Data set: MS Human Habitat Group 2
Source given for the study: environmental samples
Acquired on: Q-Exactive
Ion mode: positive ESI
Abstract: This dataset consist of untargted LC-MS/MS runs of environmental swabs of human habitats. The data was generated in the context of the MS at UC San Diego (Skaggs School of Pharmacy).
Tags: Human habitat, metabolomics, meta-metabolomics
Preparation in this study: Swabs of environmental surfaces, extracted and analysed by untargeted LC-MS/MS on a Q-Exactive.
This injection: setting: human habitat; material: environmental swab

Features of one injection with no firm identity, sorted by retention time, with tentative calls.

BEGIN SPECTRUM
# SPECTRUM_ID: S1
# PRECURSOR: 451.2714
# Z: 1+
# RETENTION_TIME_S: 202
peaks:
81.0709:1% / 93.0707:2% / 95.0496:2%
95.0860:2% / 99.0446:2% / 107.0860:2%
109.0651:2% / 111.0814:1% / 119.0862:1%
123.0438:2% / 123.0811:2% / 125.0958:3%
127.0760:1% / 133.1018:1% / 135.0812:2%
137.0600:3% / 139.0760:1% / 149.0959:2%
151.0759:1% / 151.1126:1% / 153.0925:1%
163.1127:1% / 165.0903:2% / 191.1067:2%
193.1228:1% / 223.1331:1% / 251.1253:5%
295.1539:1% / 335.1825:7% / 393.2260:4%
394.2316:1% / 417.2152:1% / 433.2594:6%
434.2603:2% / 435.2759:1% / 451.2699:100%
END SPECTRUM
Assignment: By mass alone: 151.0759 C9H11O2+, 137.0600 C8H9O2+, 133.1018 C10H13+, 123.0438 C7H7O2+, 109.0651 C7H9O+, 107.0860 C8H11+, 99.0446 C5H7O2+, 95.0860 C7H11+, 95.0496 C6H7O+.

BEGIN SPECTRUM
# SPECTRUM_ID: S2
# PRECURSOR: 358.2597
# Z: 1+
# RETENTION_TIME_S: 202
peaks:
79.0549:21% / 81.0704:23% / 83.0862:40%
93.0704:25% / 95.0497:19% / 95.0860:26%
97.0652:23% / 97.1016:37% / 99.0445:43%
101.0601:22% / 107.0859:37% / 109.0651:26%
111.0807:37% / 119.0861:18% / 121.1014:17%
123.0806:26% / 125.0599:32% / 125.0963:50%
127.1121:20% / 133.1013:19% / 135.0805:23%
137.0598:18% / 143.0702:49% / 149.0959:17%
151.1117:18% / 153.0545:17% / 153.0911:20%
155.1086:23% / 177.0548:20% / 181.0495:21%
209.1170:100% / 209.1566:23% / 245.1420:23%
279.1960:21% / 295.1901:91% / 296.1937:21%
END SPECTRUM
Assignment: Best ion formula, uncertain: C19H36NO5+. A better scan would help confirm this.
Peaks: 79.0549 = C6H7+; 81.0704 = C6H9+; 83.0862 = C6H11+; 93.0704 = C7H9+; 95.0497 = C6H7O+; 95.0860 = C7H11+; 97.0652 = C6H9O+; 97.1016 = C7H13+; 99.0445 = C5H7O2+; 101.0601 = C5H9O2+; 107.0859 = C8H11+; 109.0651 = C7H9O+; 111.0807 = C7H11O+; 119.0861 = C9H11+; 125.0599 = C7H9O2+; 127.1121 = C8H15O+; 133.1013 = C10H13+; 137.0598 = C8H9O2+; 143.0702 = C7H11O3+; 151.1117 = C10H15O+; 153.0545 = C8H9O3+; 153.0911 = C9H13O2+; 177.0548 = C10H9O3+ (loss of C9H27NO2); 181.0495 = C9H9O4+ (loss of C10H27NO); 279.1960 = C17H27O3+ (loss of C2H9NO2); 295.1901 = C17H27O4+ (loss of C2H9NO)

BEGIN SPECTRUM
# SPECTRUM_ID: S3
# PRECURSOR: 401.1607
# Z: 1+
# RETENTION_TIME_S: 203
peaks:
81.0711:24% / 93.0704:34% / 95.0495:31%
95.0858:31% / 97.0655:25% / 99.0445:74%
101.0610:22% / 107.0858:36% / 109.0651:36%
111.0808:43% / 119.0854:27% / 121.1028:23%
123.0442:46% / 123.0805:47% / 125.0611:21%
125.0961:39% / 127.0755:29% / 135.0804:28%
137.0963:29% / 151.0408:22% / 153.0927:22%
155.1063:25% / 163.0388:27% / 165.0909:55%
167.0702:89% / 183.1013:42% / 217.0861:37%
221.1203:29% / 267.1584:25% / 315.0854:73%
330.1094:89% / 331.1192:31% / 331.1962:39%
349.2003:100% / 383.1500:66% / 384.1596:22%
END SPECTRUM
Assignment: Best ion formula, uncertain: C22H25O7+.
Peaks: 93.0704 = C7H9+; 95.0495 = C6H7O+; 95.0858 = C7H11+; 97.0655 = C6H9O+; 99.0445 = C5H7O2+; 107.0858 = C8H11+; 109.0651 = C7H9O+; 111.0808 = C7H11O+; 119.0854 = C9H11+; 123.0442 = C7H7O2+; 127.0755 = C7H11O2+; 137.0963 = C9H13O+; 155.1063 = C9H15O2+; 163.0388 = C9H7O3+; 165.0909 = C10H13O2+; 167.0702 = C9H11O3+; 183.1013 = C10H15O3+; 217.0861 = C13H13O3+ (loss of C9H12O4); 315.0854 = C17H15O6+ (loss of C5H10O); 330.1094 = C18H18O6+•; 383.1500 = C22H23O6+ (loss of H2O)

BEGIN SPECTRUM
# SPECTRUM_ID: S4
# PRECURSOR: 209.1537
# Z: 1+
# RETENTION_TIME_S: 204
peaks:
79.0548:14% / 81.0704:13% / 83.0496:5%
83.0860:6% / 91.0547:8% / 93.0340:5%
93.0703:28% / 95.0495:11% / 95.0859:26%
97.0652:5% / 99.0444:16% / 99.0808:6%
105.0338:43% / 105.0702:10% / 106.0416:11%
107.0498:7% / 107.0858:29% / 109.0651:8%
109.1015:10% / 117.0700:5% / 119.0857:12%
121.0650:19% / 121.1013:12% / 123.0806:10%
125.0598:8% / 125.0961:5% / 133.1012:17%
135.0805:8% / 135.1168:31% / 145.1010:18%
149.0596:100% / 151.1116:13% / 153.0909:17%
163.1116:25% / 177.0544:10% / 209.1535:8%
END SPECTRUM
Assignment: C13H21O2+; most likely C13H20O2 as [M+H]+. No structure assigned.
Peaks: 79.0548 = C6H7+ (loss of C7H14O2); 81.0704 = C6H9+ (loss of C7H12O2); 83.0496 = C5H7O+ (loss of C8H14O); 83.0860 = C6H11+ (loss of C7H10O2); 91.0547 = C7H7+ (loss of C6H14O2); 93.0340 = C6H5O+ (loss of C7H16O); 93.0703 = C7H9+ (loss of C6H12O2); 95.0495 = C6H7O+ (loss of C7H14O); 95.0859 = C7H11+ (loss of C6H10O2); 97.0652 = C6H9O+ (loss of C7H12O); 99.0444 = C5H7O2+ (loss of C8H14); 99.0808 = C6H11O+ (loss of C7H10O); 105.0338 = C7H5O+ (loss of C6H16O); 105.0702 = C8H9+ (loss of C5H12O2); 106.0416 = C7H6O+•; 107.0498 = C7H7O+ (loss of C6H14O); 107.0858 = C8H11+ (loss of C5H10O2); 109.0651 = C7H9O+ (loss of C6H12O); 109.1015 = C8H13+ (loss of C5H8O2); 119.0857 = C9H11+ (loss of C4H10O2); 121.0650 = C8H9O+ (loss of C5H12O); 125.0598 = C7H9O2+ (loss of C6H12); 133.1012 = C10H13+ (loss of C3H8O2); 135.1168 = C10H15+ (loss of C3H6O2); 145.1010 = C11H13+ (loss of C2H8O2); 151.1116 = C10H15O+ (loss of C3H6O); 153.0909 = C9H13O2+ (loss of C4H8); 163.1116 = C11H15O+ (loss of C2H6O); 209.1535 = precursor
Chance of each structure for C13H20O2 [M+H]+: CC(=O)C=CC12OC1(C)CCCC2(C)C (7%); CC1=CC(=O)CC(C)(C)C1C=CC(C)O (6%); none of these (87%)

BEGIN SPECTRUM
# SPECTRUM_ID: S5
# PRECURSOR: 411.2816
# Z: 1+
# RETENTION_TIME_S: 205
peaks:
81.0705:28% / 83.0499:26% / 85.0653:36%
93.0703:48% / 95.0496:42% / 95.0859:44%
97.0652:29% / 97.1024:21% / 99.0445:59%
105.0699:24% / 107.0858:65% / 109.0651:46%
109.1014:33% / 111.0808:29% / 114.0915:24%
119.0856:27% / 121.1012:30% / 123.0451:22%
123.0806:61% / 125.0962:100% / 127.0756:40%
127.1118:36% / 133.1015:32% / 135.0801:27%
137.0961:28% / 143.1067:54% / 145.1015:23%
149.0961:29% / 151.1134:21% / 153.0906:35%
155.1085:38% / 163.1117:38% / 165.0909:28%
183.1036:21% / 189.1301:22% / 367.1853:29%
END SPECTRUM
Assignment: By mass alone: 163.1117 C11H15O+, 145.1015 C11H13+, 143.1067 C8H15O2+, 137.0961 C9H13O+, 133.1015 C10H13+, 127.1118 C8H15O+, 127.0756 C7H11O2+, 119.0856 C9H11+, 114.0915 C6H12NO+, 111.0808 C7H11O+, 109.1014 C8H13+, 109.0651 C7H9O+, 107.0858 C8H11+, 105.0699 C8H9+, 99.0445 C5H7O2+, 97.0652 C6H9O+, 95.0859 C7H11+, 95.0496 C6H7O+, 93.0703 C7H9+, 85.0653 C5H9O+.

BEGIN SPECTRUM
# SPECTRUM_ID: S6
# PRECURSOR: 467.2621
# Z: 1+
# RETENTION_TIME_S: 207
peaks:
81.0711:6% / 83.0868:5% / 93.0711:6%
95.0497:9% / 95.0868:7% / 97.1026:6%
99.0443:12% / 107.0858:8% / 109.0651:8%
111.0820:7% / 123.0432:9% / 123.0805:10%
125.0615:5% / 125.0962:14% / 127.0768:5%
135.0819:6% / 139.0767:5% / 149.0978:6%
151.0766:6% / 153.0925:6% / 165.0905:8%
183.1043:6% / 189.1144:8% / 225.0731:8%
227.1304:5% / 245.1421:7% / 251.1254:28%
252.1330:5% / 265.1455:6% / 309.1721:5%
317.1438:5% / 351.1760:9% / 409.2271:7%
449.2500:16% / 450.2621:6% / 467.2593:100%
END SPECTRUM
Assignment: Ion formula C23H40NaO8+; adduct and structure open. A better scan would help confirm this.

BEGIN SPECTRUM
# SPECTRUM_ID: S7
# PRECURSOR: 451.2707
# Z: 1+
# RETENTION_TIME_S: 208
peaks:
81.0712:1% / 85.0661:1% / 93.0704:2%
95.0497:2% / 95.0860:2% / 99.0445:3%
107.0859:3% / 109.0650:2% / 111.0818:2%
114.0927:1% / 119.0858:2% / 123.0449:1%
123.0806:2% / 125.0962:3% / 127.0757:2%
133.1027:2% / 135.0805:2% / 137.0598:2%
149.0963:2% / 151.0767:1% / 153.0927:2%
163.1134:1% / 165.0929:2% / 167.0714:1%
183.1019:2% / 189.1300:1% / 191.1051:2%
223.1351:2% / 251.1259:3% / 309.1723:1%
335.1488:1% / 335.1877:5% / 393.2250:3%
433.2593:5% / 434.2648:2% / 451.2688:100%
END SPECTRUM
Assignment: By mass alone: 137.0598 C8H9O2+, 127.0757 C7H11O2+, 119.0858 C9H11+, 109.0650 C7H9O+, 107.0859 C8H11+, 99.0445 C5H7O2+, 95.0860 C7H11+, 95.0497 C6H7O+, 93.0704 C7H9+.

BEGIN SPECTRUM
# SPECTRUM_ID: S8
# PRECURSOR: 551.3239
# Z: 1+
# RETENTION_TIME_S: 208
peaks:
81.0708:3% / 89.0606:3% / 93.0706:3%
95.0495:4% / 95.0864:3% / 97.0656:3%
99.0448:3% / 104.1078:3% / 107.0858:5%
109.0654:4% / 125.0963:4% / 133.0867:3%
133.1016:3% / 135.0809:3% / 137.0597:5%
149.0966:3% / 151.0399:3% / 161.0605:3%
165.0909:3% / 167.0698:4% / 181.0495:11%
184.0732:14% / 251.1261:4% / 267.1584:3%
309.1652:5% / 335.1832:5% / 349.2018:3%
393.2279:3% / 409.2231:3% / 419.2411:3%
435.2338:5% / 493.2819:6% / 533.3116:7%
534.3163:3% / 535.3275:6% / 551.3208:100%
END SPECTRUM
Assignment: By mass alone: 133.1016 C10H13+, 107.0858 C8H11+, 95.0495 C6H7O+.

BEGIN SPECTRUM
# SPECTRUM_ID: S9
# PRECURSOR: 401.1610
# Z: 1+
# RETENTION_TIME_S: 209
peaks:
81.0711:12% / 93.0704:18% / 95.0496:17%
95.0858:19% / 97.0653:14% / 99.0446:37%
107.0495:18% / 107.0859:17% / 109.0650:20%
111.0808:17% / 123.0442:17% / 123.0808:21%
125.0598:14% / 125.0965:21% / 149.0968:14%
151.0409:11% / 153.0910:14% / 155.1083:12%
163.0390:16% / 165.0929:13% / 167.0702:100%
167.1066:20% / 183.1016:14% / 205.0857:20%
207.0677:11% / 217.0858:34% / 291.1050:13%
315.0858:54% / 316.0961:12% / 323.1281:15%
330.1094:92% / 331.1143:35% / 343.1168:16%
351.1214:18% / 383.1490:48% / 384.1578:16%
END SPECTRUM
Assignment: By mass alone: 125.0598 C7H9O2+, 123.0442 C7H7O2+, 111.0808 C7H11O+, 109.0650 C7H9O+, 107.0859 C8H11+, 107.0495 C7H7O+, 99.0446 C5H7O2+, 97.0653 C6H9O+, 95.0858 C7H11+, 95.0496 C6H7O+, 93.0704 C7H9+.

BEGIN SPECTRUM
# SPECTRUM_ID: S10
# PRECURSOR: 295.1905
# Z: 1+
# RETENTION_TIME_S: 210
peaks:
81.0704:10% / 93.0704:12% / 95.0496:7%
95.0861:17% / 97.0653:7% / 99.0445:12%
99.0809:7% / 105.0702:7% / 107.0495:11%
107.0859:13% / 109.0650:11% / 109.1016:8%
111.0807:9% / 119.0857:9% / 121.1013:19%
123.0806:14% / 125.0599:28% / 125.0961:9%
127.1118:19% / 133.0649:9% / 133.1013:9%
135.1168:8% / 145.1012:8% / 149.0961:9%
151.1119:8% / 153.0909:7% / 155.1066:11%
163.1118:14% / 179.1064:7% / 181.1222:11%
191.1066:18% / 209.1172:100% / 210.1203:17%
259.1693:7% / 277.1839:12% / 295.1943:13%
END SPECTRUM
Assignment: C17H27O4+; most likely C17H26O4 as [M+H]+. No structure assigned.
Peaks: 81.0704 = C6H9+; 93.0704 = C7H9+; 95.0496 = C6H7O+; 95.0861 = C7H11+; 97.0653 = C6H9O+ (loss of C11H18O3); 99.0445 = C5H7O2+ (loss of C12H20O2); 99.0809 = C6H11O+ (loss of C11H16O3); 105.0702 = C8H9+ (loss of C9H18O4); 107.0495 = C7H7O+ (loss of C10H20O3); 107.0859 = C8H11+ (loss of C9H16O4); 109.0650 = C7H9O+ (loss of C10H18O3); 109.1016 = C8H13+ (loss of C9H14O4); 111.0807 = C7H11O+ (loss of C10H16O3); 119.0857 = C9H11+ (loss of C8H16O4); 125.0599 = C7H9O2+ (loss of C10H18O2); 127.1118 = C8H15O+ (loss of C9H12O3); 133.0649 = C9H9O+ (loss of C8H18O3); 133.1013 = C10H13+ (loss of C7H14O4); 135.1168 = C10H15+ (loss of C7H12O4); 145.1012 = C11H13+ (loss of C6H14O4); 151.1119 = C10H15O+ (loss of C7H12O3); 153.0909 = C9H13O2+ (loss of C8H14O2); 155.1066 = C9H15O2+ (loss of C8H12O2); 163.1118 = C11H15O+ (loss of C6H12O3); 179.1064 = C11H15O2+ (loss of C6H12O2); 181.1222 = C11H17O2+ (loss of C6H10O2); 191.1066 = C12H15O2+ (loss of C5H12O2); 209.1172 = C12H17O3+ (loss of C5H10O); 259.1693 = C17H23O2+ (loss of 2 H2O)

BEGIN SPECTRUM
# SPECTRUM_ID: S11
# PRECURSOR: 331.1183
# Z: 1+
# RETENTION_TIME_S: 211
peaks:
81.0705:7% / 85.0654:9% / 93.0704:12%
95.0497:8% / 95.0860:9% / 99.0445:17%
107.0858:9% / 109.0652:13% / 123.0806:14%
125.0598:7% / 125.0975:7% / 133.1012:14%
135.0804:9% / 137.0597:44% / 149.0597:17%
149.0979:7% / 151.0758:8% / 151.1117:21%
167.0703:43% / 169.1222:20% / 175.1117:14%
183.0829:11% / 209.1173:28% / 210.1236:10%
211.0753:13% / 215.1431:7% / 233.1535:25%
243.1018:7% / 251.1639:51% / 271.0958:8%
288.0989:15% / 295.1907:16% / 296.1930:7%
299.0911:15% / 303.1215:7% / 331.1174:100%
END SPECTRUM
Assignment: By mass alone: 151.1117 C10H15O+, 151.0758 C9H11O2+, 133.1012 C10H13+, 125.0598 C7H9O2+, 109.0652 C7H9O+, 107.0858 C8H11+, 99.0445 C5H7O2+, 95.0860 C7H11+, 95.0497 C6H7O+, 93.0704 C7H9+, 85.0654 C5H9O+.

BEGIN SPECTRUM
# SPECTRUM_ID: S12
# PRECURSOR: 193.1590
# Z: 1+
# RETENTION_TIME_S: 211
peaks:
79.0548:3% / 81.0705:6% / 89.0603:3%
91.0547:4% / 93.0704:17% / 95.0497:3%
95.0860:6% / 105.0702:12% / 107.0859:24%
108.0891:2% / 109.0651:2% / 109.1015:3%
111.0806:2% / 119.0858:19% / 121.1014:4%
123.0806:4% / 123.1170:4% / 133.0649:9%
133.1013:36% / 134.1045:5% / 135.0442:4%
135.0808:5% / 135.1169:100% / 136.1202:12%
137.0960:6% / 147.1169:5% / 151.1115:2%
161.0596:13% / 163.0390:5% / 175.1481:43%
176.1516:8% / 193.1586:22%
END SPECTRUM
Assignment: C13H21O+; most likely C13H20O as [M+H]+. No structure assigned.
Peaks: 81.0705 = C6H9+ (loss of C7H12O); 93.0704 = C7H9+ (loss of C6H12O); 95.0860 = C7H11+ (loss of C6H10O); 105.0702 = C8H9+ (loss of C5H12O); 107.0859 = C8H11+ (loss of C5H10O); 119.0858 = C9H11+ (loss of C4H10O); 123.1170 = C9H15+ (loss of C4H6O); 133.1013 = C10H13+ (loss of C3H8O); 135.1169 = C10H15+ (loss of C3H6O); 137.0960 = C9H13O+ (loss of C4H8); 147.1169 = C11H15+ (loss of C2H6O); 175.1481 = C13H19+ (loss of H2O); 193.1586 = precursor
Chance of each structure for C13H20O [M+H]+: Ionone, CC(=O)C=CC1C(C)=CCCC1(C)C (5%); 1-(3-methyl-6-prop-1-en-2-ylcyclohex-2-en-1-yl)propan-2-one, C=C(C)C1CCC(C)=CC1CC(C)=O (5%); pseudoionone, CC(=O)C=CC=C(C)CCC=C(C)C (4%); none of these (86%)

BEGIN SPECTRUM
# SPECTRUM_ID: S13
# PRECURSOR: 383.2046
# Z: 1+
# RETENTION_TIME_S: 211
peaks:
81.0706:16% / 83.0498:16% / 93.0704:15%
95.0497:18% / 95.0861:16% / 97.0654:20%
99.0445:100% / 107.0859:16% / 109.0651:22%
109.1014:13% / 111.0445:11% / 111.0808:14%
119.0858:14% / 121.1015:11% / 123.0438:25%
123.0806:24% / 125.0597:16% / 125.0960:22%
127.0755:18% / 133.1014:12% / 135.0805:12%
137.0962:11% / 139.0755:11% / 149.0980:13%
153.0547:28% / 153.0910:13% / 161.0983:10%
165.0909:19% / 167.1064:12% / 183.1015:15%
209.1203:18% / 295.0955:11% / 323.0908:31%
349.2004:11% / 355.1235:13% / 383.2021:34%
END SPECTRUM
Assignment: Best ion formula, uncertain: C18H32NaO7+. This spectrum alone may not be enough to confirm it.
Peaks: 81.0706 = C6H9+; 83.0498 = C5H7O+; 93.0704 = C7H9+; 95.0497 = C6H7O+; 95.0861 = C7H11+; 97.0654 = C6H9O+; 99.0445 = C5H7O2+; 107.0859 = C8H11+; 109.0651 = C7H9O+; 109.1014 = C8H13+; 111.0445 = C6H7O2+; 111.0808 = C7H11O+; 119.0858 = C9H11+; 123.0438 = C7H7O2+; 125.0597 = C7H9O2+; 127.0755 = C7H11O2+; 133.1014 = C10H13+; 137.0962 = C9H13O+; 139.0755 = C8H11O2+; 153.0547 = C8H9O3+; 153.0910 = C9H13O2+; 165.0909 = C10H13O2+; 167.1064 = C10H15O2+; 183.1015 = C10H15O3+; 383.2021 = precursor
Chance of each structure for C18H32O7 [M+Na]+: Tributyl citrate, CCCCOC(=O)CC(O)(CC(=O)OCCCC)C(=O)OCCCC (43%); none of these (57%)

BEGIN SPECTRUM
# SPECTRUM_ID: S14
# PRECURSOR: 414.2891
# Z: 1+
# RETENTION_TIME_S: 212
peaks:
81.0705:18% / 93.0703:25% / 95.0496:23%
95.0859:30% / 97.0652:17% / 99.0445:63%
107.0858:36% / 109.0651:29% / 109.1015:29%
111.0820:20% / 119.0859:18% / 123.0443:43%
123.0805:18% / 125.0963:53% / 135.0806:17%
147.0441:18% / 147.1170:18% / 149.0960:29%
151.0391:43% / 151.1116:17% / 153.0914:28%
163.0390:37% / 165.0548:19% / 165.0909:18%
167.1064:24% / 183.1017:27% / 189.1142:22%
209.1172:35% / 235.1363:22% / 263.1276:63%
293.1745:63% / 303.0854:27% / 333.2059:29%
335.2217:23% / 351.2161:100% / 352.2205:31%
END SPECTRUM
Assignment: By mass alone: 153.0914 C9H13O2+, 151.1116 C10H15O+, 147.1170 C11H15+, 123.0443 C7H7O2+, 119.0859 C9H11+, 109.1015 C8H13+, 109.0651 C7H9O+, 107.0858 C8H11+, 99.0445 C5H7O2+, 97.0652 C6H9O+, 95.0859 C7H11+, 95.0496 C6H7O+, 93.0703 C7H9+, 81.0705 C6H9+.

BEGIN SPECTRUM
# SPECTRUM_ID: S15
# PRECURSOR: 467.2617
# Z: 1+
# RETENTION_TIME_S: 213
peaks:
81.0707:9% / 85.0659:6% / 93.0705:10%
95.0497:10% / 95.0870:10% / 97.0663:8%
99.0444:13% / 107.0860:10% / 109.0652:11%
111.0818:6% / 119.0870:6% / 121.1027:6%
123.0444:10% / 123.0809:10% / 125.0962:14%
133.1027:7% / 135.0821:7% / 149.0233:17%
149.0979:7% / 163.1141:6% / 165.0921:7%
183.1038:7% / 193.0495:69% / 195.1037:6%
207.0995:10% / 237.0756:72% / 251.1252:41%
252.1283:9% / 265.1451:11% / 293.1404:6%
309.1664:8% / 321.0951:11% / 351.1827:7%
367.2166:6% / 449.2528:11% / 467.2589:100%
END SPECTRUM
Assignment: C23H40NaO8+; most likely C23H40O8 as [M+Na]+. No structure assigned. A better scan would help confirm this.
Peaks: 81.0707 = C6H9+; 93.0705 = C7H9+; 95.0497 = C6H7O+; 99.0444 = C5H7O2+; 107.0860 = C8H11+; 109.0652 = C7H9O+; 123.0444 = C7H7O2+; 149.0233 = C8H5O3+; 193.0495 = C10H9O4+; 207.0995 = C10H16NaO3+; 237.0756 = C12H13O5+; 251.1252 = C12H20NaO4+; 309.1664 = C15H26NaO5+ (loss of C8H14O3); 467.2589 = precursor

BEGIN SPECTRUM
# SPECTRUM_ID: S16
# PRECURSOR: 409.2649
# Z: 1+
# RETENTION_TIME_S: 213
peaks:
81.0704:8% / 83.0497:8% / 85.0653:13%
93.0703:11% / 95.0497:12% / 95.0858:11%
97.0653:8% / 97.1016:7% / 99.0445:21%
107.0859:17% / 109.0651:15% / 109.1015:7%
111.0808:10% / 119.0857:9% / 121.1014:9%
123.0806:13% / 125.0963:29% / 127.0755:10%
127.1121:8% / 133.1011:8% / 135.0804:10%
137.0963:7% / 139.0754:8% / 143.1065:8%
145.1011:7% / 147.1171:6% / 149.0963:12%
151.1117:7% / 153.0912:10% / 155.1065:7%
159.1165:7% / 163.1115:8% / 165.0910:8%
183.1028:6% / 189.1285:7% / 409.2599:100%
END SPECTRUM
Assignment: By mass alone: 163.1115 C11H15O+, 159.1165 C12H15+, 155.1065 C9H15O2+, 153.0912 C9H13O2+, 151.1117 C10H15O+, 147.1171 C11H15+, 145.1011 C11H13+, 143.1065 C8H15O2+, 137.0963 C9H13O+, 133.1011 C10H13+, 127.1121 C8H15O+, 127.0755 C7H11O2+, 119.0857 C9H11+, 111.0808 C7H11O+, 109.1015 C8H13+, 109.0651 C7H9O+, 107.0859 C8H11+, 99.0445 C5H7O2+, 97.1016 C7H13+, 97.0653 C6H9O+, 95.0858 C7H11+, 95.0497 C6H7O+, 93.0703 C7H9+, 85.0653 C5H9O+, 83.0497 C5H7O+, 81.0704 C6H9+.
